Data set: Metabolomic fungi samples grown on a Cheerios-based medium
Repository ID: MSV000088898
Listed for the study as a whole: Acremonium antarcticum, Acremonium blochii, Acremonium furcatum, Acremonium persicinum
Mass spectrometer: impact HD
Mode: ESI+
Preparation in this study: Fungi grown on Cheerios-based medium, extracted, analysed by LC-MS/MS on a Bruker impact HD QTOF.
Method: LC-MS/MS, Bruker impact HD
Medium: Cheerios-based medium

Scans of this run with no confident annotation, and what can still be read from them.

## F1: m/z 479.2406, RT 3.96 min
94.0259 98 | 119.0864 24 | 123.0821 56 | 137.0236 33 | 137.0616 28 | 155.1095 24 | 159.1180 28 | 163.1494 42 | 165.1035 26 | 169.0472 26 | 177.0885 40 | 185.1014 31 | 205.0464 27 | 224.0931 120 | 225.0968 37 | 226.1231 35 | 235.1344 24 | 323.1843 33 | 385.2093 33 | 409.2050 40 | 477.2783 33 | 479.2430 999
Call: Best ion formula, uncertain: C27H36NaO6+. This ion alone may not settle the call.

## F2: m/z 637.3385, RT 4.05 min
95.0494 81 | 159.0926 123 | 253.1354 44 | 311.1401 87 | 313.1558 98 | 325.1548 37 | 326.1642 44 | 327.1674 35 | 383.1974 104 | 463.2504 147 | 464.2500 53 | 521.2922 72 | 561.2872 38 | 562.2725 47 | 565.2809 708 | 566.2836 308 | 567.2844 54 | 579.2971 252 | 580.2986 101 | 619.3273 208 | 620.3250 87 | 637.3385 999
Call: Precursor loses H2O to 619.3273. Fragments with one fitting formula: 159.0926 C10H11N2+, 95.0494 C6H7O+. Commonly read as 159.0926 (tryptophan immonium), though other structures fit.

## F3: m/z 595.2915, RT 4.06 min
139.0388 21 | 183.0924 22 | 184.0978 24 | 185.1075 138 (C12H13N2+) | 297.1244 46 (C17H17N2O3+) | 299.1400 27 | 338.1666 67 (C23H20N3+) | 339.1338 44 (C19H19N2O4+) | 353.1516 29 | 385.2024 31 | 395.1885 27 | 410.2101 38 | 464.1970 43 (C29H26N3O3+) | 481.2236 67 (C29H29N4O3+) | 523.2343 999 (C31H31N4O4+) | 524.2368 356 | 525.2465 175 | 526.2516 38 | 577.2807 20 | 595.2920 191 (precursor)
Call: Best ion formula, uncertain: C35H39N4O5+.

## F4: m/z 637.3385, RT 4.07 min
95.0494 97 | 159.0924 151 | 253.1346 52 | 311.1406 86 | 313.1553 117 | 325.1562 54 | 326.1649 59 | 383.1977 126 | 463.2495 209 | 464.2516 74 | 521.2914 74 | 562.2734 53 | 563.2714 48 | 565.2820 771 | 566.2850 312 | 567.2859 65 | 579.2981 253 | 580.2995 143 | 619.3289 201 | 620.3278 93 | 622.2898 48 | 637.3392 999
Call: Precursor loses H2O to 619.3289. Fragments with one fitting formula: 159.0924 C10H11N2+, 95.0494 C6H7O+. Commonly read as 159.0924 (tryptophan immonium), though other structures fit.

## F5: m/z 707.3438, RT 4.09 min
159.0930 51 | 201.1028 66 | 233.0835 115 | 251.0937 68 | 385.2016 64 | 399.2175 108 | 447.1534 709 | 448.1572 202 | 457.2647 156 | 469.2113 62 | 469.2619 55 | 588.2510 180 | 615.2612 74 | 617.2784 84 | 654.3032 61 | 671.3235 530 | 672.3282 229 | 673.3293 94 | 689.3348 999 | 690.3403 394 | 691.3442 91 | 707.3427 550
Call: Precursor loses H2O to 689.3348, 2 H2O to 671.3235. Ranked ion formulas (unconfirmed): C39H46F3N4O5+ 0.88; C39H48N4NaO7+ 0.11. If right, neutral C39H45F3N4O5, [M+H]+. If C39H46F3N4O5+: fragments: 689.3348 C39H44F3N4O4+, 671.3235 C39H42F3N4O3+, 399.2175 C24H31O5+, 385.2016 C23H29O5+, 201.1028 C12H13N2O+.

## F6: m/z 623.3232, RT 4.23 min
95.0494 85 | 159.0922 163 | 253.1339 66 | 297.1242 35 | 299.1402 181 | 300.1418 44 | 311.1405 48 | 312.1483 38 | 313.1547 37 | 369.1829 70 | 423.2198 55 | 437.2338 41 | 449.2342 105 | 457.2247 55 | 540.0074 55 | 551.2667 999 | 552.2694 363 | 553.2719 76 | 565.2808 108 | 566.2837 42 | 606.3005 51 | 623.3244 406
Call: Fragments with one fitting formula: 159.0922 C10H11N2+, 95.0494 C6H7O+. Commonly read as 159.0922 (tryptophan immonium), though other structures fit.

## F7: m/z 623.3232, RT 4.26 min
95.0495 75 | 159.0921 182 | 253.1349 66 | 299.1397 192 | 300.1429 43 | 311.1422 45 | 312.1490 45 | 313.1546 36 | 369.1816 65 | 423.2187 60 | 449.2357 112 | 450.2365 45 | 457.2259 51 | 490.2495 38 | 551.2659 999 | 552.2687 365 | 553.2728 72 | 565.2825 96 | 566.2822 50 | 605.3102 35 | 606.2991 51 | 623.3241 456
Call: Fragments with one fitting formula: 159.0921 C10H11N2+, 95.0495 C6H7O+. Commonly read as 159.0921 (tryptophan immonium), though other structures fit.

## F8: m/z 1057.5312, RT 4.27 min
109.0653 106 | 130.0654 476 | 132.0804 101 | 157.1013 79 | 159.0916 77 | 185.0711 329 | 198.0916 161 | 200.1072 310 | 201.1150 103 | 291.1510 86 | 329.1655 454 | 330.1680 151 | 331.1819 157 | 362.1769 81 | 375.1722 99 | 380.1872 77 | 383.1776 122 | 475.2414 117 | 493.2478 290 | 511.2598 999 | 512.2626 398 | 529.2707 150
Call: Fragments with one fitting formula: 157.1013 C12H13+, 130.0654 C9H8N+, 109.0653 C7H9O+. Commonly read as 130.0654 (indole methylene), though other structures fit.
